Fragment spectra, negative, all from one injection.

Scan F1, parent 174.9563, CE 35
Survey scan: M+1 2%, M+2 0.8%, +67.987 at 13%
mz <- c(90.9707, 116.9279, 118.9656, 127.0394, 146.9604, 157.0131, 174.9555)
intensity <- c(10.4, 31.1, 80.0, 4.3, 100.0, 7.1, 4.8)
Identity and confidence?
Likely calcium adduct ion: CaC3H3O6-. Retention 141 s.

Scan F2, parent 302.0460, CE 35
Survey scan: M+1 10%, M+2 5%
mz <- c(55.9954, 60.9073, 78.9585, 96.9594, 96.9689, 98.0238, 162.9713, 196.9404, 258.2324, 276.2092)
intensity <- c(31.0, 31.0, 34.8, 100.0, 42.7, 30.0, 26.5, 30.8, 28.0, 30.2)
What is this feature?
Reads as inorganic or metal-containing ion. Retention 141 s.

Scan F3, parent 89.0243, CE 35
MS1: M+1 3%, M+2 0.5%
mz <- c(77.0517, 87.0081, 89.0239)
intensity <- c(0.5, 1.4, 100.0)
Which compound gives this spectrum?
The ion is C3H5O3-. Retention 142 s.

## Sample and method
Species: Homo sapiens
Acquired on: Thermo Fusion Tribrid Orbitrap
Treatment: after FMT-AID
Clinical group: ulcerative colitis
Material: colon biopsy
Sample metadata: factor: Post-FMT; chromatography: Reversed phase; ACQUITY UPLC CSH C18 (100 x 1 mm, 1.7 um); sample source: Biopsy
Dataset: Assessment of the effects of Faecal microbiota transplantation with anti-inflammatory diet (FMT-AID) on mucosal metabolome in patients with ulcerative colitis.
